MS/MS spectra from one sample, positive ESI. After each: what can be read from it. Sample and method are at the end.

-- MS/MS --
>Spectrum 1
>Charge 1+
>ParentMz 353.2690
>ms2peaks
278.130=8;
228.172=8;
187.145=6;
173.131=12 "C13H17+ (loss of C8H20O4)";
161.131=9;
131.083=9;
123.115=10;
121.101=23 "C9H13+";
119.085=10 "C9H11+";
117.070=11 "C9H9+";
109.100=13 "C8H13+";
107.084=24 "C8H11+";
105.089=5;
105.069=32 "C8H9+";
95.085=73 "C7H11+";
93.070=76 "C7H9+";
91.053=47 "C7H7+";
83.085=20 "C6H11+";
81.069=53 "C6H9+";
80.062=8;
79.053=39 "C6H7+";
77.038=16 "C6H5+";
69.068=8;
68.057=5;
67.054=100 "C5H7+";
57.069=19 "C4H9+";
55.054=53 "C4H7+";
53.040=8 "C4H5+"
Assignment: Probably MG 18:3, C21H36O4, as [M+H]+. Confidence 0.77. It comes off at 146 s.

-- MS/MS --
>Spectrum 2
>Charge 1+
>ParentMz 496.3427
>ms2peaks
496.342=92 "precursor";
446.115=4;
436.187=7;
403.156=4;
367.175=5;
320.134=5;
318.213=4;
270.278=100 "C17H36NO+";
253.085=10 "C16H13O3+";
241.076=4;
213.125=5;
209.059=14 "C14H9O2+";
183.115=4;
147.030=4;
128.035=4;
88.074=6 "C4H10NO+";
71.085=4;
69.069=5 "C5H9+";
57.069=4
Assignment: Likely formula C31H45NO4 ([M+H]+, ion C31H46NO4+). This scan alone may not settle the call. Confidence 0.78. It comes off at 131 s.

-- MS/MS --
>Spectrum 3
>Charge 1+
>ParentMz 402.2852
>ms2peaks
402.291=14;
385.256=16 "C21H37O6+ (loss of NH3)";
367.247=80 "C21H35O5+ (loss of H2O + NH3)";
349.236=89 "C21H33O4+ (loss of 2 H2O + NH3)";
293.210=17 "C18H29O3+ (loss of C3H11NO3)";
275.200=100 "C18H27O2+ (loss of C3H13NO4)";
257.188=22 "C18H25O+ (loss of C3H15NO5)";
251.160=19;
247.203=16;
213.146=20;
177.161=20;
177.127=19 "C12H17O+";
167.108=13;
159.114=15;
155.108=24;
149.096=17 "C10H13O+";
145.100=14 "C11H13+";
123.113=18;
123.081=19;
119.085=19 "C9H11+";
117.069=17 "C9H9+";
111.080=21 "C7H11O+";
109.101=44 "C8H13+";
107.085=16 "C8H11+";
105.069=25 "C8H9+";
97.100=20 "C7H13+";
93.069=31 "C7H9+";
83.086=20 "C6H11+"
Assignment: Ion formula probably C21H40NO6+. Confidence 0.83. It comes off at 154 s.

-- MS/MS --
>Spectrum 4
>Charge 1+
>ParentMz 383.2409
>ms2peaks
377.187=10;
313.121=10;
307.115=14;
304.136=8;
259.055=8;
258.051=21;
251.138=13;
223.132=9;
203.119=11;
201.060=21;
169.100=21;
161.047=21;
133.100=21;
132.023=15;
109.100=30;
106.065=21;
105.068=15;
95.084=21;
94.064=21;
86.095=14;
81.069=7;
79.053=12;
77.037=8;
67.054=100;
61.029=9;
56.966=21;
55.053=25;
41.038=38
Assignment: Small ions: 133.100 C10H13+, 106.065 C7H8N+, 94.064 C6H8N+, 86.095 C5H12N+, 67.054 C5H7+, 61.029 C2H5O2+, 55.053 C4H7+, 41.038 C3H5+. It comes off at 129 s.

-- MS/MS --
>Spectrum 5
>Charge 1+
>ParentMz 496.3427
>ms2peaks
403.148=5;
361.142=4;
344.135=5;
335.137=5;
319.131=5;
287.147=5;
271.282=11;
270.279=62 "C17H36NO+";
254.091=4;
253.085=44 "C16H13O3+";
223.133=4 "C13H19O3+";
210.063=7;
209.060=100 "C14H9O2+";
200.094=5;
125.084=4;
102.092=6 "C5H12NO+";
98.973=4;
88.075=80 "C4H10NO+";
85.101=5 "C6H13+";
71.086=8 "C5H11+";
70.065=35 "C4H8N+";
67.053=4 "C5H7+";
65.037=5;
58.064=5 "C3H8N+";
57.070=29 "C4H9+";
55.016=5;
45.032=5 "C2H5O+";
43.054=35 "C3H7+"
Assignment: Likely formula C31H45NO4 ([M+H]+, ion C31H46NO4+). Confidence 0.81. It comes off at 128 s.

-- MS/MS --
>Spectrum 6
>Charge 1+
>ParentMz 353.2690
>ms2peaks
262.223=7;
261.220=100 "C18H29O+ (loss of C3H8O3)";
243.211=9 "C18H27+ (loss of C3H10O4)";
187.146=19;
173.132=22 "C13H17+ (loss of C8H20O4)";
163.148=13 "C12H19+ (loss of C9H18O4)";
159.116=18 "C12H15+ (loss of C9H22O4)";
149.132=37 "C11H17+";
147.115=8;
145.101=9 "C11H13+";
135.116=35 "C10H15+";
133.101=13 "C10H13+";
131.085=9 "C10H11+";
123.117=17 "C9H15+";
121.101=44 "C9H13+";
119.085=13 "C9H11+";
111.080=10 "C7H11O+";
109.102=40 "C8H13+";
107.084=11 "C8H11+";
97.100=8 "C7H13+";
95.085=35 "C7H11+";
93.069=35 "C7H9+";
81.069=68 "C6H9+";
79.054=11 "C6H7+";
71.048=8;
69.068=9 "C5H9+";
67.054=48 "C5H7+";
57.033=8 "C3H5O+"
Assignment: A weak lead: MG 18:3, C21H36O4, [M+H]+. Confidence 0.56. It comes off at 146 s.

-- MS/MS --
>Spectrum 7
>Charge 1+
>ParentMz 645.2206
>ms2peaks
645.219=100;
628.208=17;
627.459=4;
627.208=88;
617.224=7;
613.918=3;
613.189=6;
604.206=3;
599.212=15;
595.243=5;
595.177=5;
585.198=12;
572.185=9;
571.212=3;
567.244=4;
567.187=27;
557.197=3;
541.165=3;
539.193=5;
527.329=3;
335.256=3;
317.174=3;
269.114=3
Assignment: Neutral losses: H2O to 627.208, CH2O2 to 599.212, C2H4O2 to 585.198. Ranked ion formulas (unconfirmed): C33H33N4O10+ 0.16. It comes off at 153 s.

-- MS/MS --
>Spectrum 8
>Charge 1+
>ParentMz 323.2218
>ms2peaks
291.194=5 "C18H27O3+ (loss of CH4O)";
273.185=5 "C18H25O2+ (loss of CH6O2)";
217.158=4;
159.116=6 "C12H15+ (loss of C7H16O4)";
157.100=6 "C12H13+ (loss of C7H18O4)";
149.095=6 "C10H13O+ (loss of C9H18O3)";
145.101=7 "C11H13+ (loss of C8H18O4)";
143.085=6 "C11H11+ (loss of C8H20O4)";
135.115=6;
135.080=27 "C9H11O+ (loss of C10H20O3)";
131.085=13 "C10H11+ (loss of C9H20O4)";
119.084=4;
117.069=5 "C9H9+";
113.059=100 "C6H9O2+";
109.065=36 "C7H9O+";
107.084=6 "C8H11+";
97.064=4 "C6H9O+";
95.086=8 "C7H11+";
95.049=45 "C6H7O+";
91.053=8 "C7H7+";
85.065=39 "C5H9O+";
81.069=7 "C6H9+";
71.049=6 "C4H7O+";
69.070=5 "C5H9+";
67.054=18 "C5H7+";
57.070=8 "C4H9+";
57.033=45 "C3H5O+";
43.017=8 "C2H3O+"
Assignment: A weak lead: FA 18:4;O2 methyl ester, C19H30O4, [M+H]+. Confidence 0.53. It comes off at 154 s.

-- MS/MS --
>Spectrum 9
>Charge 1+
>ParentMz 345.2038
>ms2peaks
205.074=10;
198.139=12;
193.096=8;
185.095=21;
174.984=22;
141.068=28 "C11H9+";
118.077=3;
109.062=5 "C5H10NaO+";
98.975=19;
92.056=14;
91.053=20;
85.098=16;
83.999=4;
81.069=30 "C6H9+";
79.054=12 "C6H7+";
71.084=21;
68.057=7;
67.053=35 "C5H7+";
57.069=100 "C4H9+";
45.033=19 "C2H5O+";
43.054=99 "C3H7+";
42.041=4;
41.051=4;
41.039=20 "C3H5+"
Assignment: Ion formula probably C19H30NaO4+. This ion alone may not settle the call. Confidence 0.71. It comes off at 156 s.

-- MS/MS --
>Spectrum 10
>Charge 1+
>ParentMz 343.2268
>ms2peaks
159.081=8 "C11H11O+ (loss of C11H20O2)";
157.100=7;
149.095=9 "C10H13O+ (loss of C12H18O2)";
145.100=19 "C11H13+ (loss of C11H18O3)";
142.077=7;
133.100=9 "C10H13+";
133.064=8 "C9H9O+";
131.084=9 "C10H11+";
130.078=11 "C10H10+•";
121.064=11 "C8H9O+";
119.085=28 "C9H11+";
109.064=23 "C7H9O+";
107.085=20 "C8H11+";
105.070=100 "C8H9+";
95.086=63 "C7H11+";
95.049=23 "C6H7O+";
93.070=52 "C7H9+";
93.035=8;
91.053=59 "C7H7+";
81.070=13 "C6H9+";
79.054=30 "C6H7+";
77.038=30 "C6H5+";
69.069=7 "C5H9+";
67.054=33 "C5H7+";
55.054=22 "C4H7+";
55.018=7 "C3H3O+";
43.054=13 "C3H7+";
43.017=51 "C2H3O+"
Assignment: Likely formula C22H30O3 ([M+H]+, ion C22H31O3+). Confidence 0.85. It comes off at 151 s.
Chance of each structure for C22H30O3 [M+H]+: megestrol, CC(=O)C1(O)CCC2C3C=C(C)C4=CC(=O)CCC4(C)C3CCC21C (34%) | 6alpha-Methylpregn-4-ene-3,11,20-trione, CC(=O)C1CCC2C3CC(C)C4=CC(=O)CCC4(C)C3C(=O)CC12C (16%) | CC(=O)C1(O)CCC2C3CCC4=CC(=O)C5CC5C4(C)C3CCC21C (7%) | CC(=O)C1(O)C(C)CC2C3CCC4=CC(=O)CCC4(C)C3=CCC21C (6%) | CC(=O)C1C(C)CC2C3CCC4=CC(=O)CCC4(C)C34OC4CC21C (in silico) (3%) | not listed (34%)

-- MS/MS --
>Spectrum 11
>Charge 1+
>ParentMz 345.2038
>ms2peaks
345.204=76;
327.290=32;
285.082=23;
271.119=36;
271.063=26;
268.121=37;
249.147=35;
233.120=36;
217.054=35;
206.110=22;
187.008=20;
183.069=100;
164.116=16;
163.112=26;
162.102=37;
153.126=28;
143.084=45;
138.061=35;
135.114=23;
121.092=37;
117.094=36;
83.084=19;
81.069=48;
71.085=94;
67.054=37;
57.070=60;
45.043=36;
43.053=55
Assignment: Small ions: 163.112 C11H15O+, 83.084 C6H11+, 71.085 C5H11+, 67.054 C5H7+, 57.070 C4H9+, 43.053 C3H7+. It comes off at 157 s.

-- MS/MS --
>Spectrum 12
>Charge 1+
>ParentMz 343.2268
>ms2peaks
191.143=37 "C13H19O+ (loss of C9H12O2)";
169.100=47 "C13H13+ (loss of C9H18O3)";
165.089=35;
163.112=43 "C11H15O+ (loss of C11H16O2)";
159.115=41;
151.075=81 "C9H11O2+ (loss of C13H20O)";
145.101=100 "C11H13+ (loss of C11H18O3)";
143.085=26 "C11H11+";
139.008=31;
135.079=57 "C9H11O+";
133.102=67 "C10H13+";
121.102=62;
119.084=44 "C9H11+";
117.068=57 "C9H9+";
109.101=31 "C8H13+";
107.085=68 "C8H11+";
105.070=37 "C8H9+";
95.085=80 "C7H11+";
95.049=95 "C6H7O+";
93.069=52 "C7H9+";
87.044=36 "C4H7O2+";
81.070=36 "C6H9+";
71.049=62 "C4H7O+";
67.053=37 "C5H7+";
57.033=44 "C3H5O+";
55.054=65 "C4H7+";
43.017=35 "C2H3O+";
41.038=27 "C3H5+"
Assignment: Ion formula C22H31O3+; adduct and structure open. Confidence 1.00. It comes off at 144 s.
Chance of each structure: Iloprost, CC#CCC(C)C(O)C=CC1C(O)CC2CC(=CCCCC(=O)O)CC21 as [M+H-H2O]+ (27%) | C=C1CC2C(CCC3(C)C2CCC3(C)O)C2(C)CC(=CO)C(=O)C=C12 as [M+H]+ (14%) | C=C1CC2(C)C(CCC2(C)O)C2CCC3=CC(=O)C(=CO)CC3(C)C12 as [M+H]+ (12%) | 2alpha-Methylpregn-4-ene-3,11,20-trione, CC(=O)C1CCC2C3CCC4=CC(=O)C(C)CC4(C)C3C(=O)CC12C as [M+H]+ (3%) | not listed (44%)

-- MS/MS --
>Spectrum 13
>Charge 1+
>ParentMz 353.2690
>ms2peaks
353.269=54 "precursor";
335.258=19 "C21H35O3+ (loss of H2O)";
279.230=5 "C18H31O2+ (loss of C3H6O2)";
261.221=100 "C18H29O+ (loss of C3H8O3)";
243.211=17 "C18H27+ (loss of C3H10O4)";
173.131=6 "C13H17+ (loss of C8H20O4)";
163.148=8 "C12H19+ (loss of C9H18O4)";
161.132=6 "C12H17+ (loss of C9H20O4)";
159.117=3;
149.132=5 "C11H17+";
145.101=5 "C11H13+";
139.111=4;
135.116=10 "C10H15+";
133.101=5 "C10H13+";
131.084=5 "C10H11+";
123.116=7 "C9H15+";
121.101=4;
109.101=8 "C8H13+";
107.085=5 "C8H11+";
95.086=13 "C7H11+";
81.070=10 "C6H9+";
67.054=4
Assignment: A weak lead: MG 18:3, C21H36O4, [M+H]+. Confidence 0.52. It comes off at 145 s.

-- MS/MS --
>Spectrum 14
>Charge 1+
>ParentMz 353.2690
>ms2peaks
353.268=58 "precursor";
335.257=11 "C21H35O3+ (loss of H2O)";
279.231=3;
262.225=3;
261.280=3;
261.221=100 "C18H29O+ (loss of C3H8O3)";
243.211=33 "C18H27+ (loss of C3H10O4)";
233.226=6 "C17H29+ (loss of C4H8O4)";
187.146=4 "C14H19+ (loss of C7H18O4)";
173.134=4;
163.147=12 "C12H19+ (loss of C9H18O4)";
159.116=11 "C12H15+ (loss of C9H22O4)";
149.133=7 "C11H17+";
147.117=7 "C11H15+";
145.100=7 "C11H13+";
137.132=6 "C10H17+";
135.115=9;
123.115=4;
109.101=5 "C8H13+";
105.070=4;
95.085=9 "C7H11+";
81.069=8 "C6H9+";
67.054=6 "C5H7+"
Assignment: Likely formula C21H36O4 ([M+H]+, ion C21H37O4+). Class: Glycerolipids. Confidence 0.88. It comes off at 146 s.

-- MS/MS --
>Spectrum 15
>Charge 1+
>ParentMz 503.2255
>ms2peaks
486.307=4;
485.357=27;
485.285=18;
441.528=4;
428.078=7;
412.156=5;
410.262=26;
375.185=7;
306.145=5;
295.189=9;
289.150=18;
281.129=15;
275.201=8 "C18H27O2+";
254.075=10;
250.088=11;
249.088=100 "C15H14NaO2+";
225.128=15 "C16H17O+";
179.157=6;
179.082=50;
157.100=39 "C12H13+";
111.134=5;
111.040=31;
111.005=29 "C3H4NaO3+";
83.010=50 "C2H4NaO2+"
Assignment: Ion formula probably C25H36NaO9+. This ion alone may not settle the call. Confidence 0.70. It comes off at 152 s.

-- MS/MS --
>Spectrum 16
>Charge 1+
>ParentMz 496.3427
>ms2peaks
496.342=81 "precursor";
436.187=5;
271.282=6;
270.279=100 "C17H36NO+";
253.086=6 "C16H13O3+";
209.059=23 "C14H9O2+";
88.075=9 "C4H10NO+";
70.065=4 "C4H8N+"
Assignment: Likely formula C31H45NO4 ([M+H]+, ion C31H46NO4+). This scan alone may not settle the call. Confidence 0.78. It comes off at 128 s.

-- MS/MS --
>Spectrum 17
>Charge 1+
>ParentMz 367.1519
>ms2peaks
301.145=46 "C18H21O4+ (loss of C2H3NaO)";
236.134=29;
205.118=4;
205.052=43;
199.232=3;
199.170=21;
196.118=24;
183.115=65 "C14H15+ (loss of C6H9NaO5)";
183.049=21;
176.062=14 "C14H8+•";
167.083=13;
144.059=41;
122.104=37;
105.070=24 "C8H9+";
95.086=100 "C7H11+";
93.070=56 "C7H9+";
83.090=5;
81.087=6;
81.068=25;
69.100=5;
69.070=74 "C5H9+";
55.053=60 "C4H7+"
Assignment: Ion formula probably C20H24NaO5+. This scan alone may not settle the call. Confidence 0.80. It comes off at 152 s.

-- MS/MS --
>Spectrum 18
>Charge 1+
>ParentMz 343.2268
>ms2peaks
343.227=100 "precursor";
325.218=10 "C22H29O2+ (loss of H2O)";
247.167=9 "C16H23O2+ (loss of C6H8O)";
225.162=10 "C17H21+ (loss of C5H10O3)";
221.153=28 "C14H21O2+ (loss of C8H10O)";
203.141=8;
197.116=9 "C11H17O3+ (loss of C11H14)";
175.111=7 "C12H15O+ (loss of C10H16O2)";
171.116=7 "C13H15+ (loss of C9H16O3)";
165.091=7 "C10H13O2+ (loss of C12H18O)";
163.111=56 "C11H15O+ (loss of C11H16O2)";
151.075=14 "C9H11O2+ (loss of C13H20O)";
149.096=7 "C10H13O+ (loss of C12H18O2)";
145.101=36 "C11H13+ (loss of C11H18O3)";
143.084=9 "C11H11+";
135.116=10 "C10H15+";
135.080=20 "C9H11O+";
123.081=15 "C8H11O+";
119.086=8 "C9H11+";
117.070=9 "C9H9+";
107.085=17 "C8H11+";
97.065=9 "C6H9O+";
95.086=16 "C7H11+";
95.049=33 "C6H7O+";
93.070=10 "C7H9+";
81.069=12 "C6H9+";
71.048=8 "C4H7O+";
55.054=9 "C4H7+"
Assignment: Ion formula C22H31O3+; adduct and structure open. This scan alone may not settle the call. Confidence 0.98. It comes off at 150 s.

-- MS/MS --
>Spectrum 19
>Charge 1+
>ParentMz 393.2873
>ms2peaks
376.259=21 "C21H34N3O3+ (loss of NH3)";
302.186=31 "C19H26O3+•";
293.186=10 "C16H25N2O3+ (loss of C5H12N2)";
292.202=24 "C16H26N3O2+ (piece *Nc1cc(NC(=O)C(C)(C)C)cc(NC(=O)C(C)(C)C)c1)";
275.175=16 "C16H23N2O2+ (piece *c1cc(NC(=O)C(C)(C)C)cc(NC(=O)C(C)(C)C)c1)";
219.113=4 "C12H15N2O2+ (loss of C9H22N2O)";
218.129=14 "C12H16N3O+ (loss of C9H21NO2)";
209.128=23 "C11H17N2O2+ (loss of C10H20N2O)";
208.144=7 "C11H18N3O+ (loss of C10H19NO2)";
191.117=4;
126.054=5 "C6H8NO2+";
125.070=7 "C6H9N2O+";
57.070=100 "C4H9+ (piece *C(C)(C)C)"
Assignment: Likely CC(C)(C)C(=O)Nc1cc(NC(=O)C(C)(C)C)cc(NC(=O)C(C)(C)C)c1 (C21H33N3O3, [M+NH4]+). Confidence 0.71. It comes off at 137 s.
Chance of each structure for C21H33N3O3 [M+NH4]+: CC(C)(C)C(=O)Nc1cc(NC(=O)C(C)(C)C)cc(NC(=O)C(C)(C)C)c1 (71%) | CC(C)(C)C(=O)Nc1cccc(NC(=O)C(C)(C)C)c1NC(=O)C(C)(C)C (4%) | not listed (25%)

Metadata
Source: Thapsia garganica
Preparation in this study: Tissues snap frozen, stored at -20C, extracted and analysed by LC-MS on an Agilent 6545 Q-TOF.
Title: Thapsia Chemical Defense
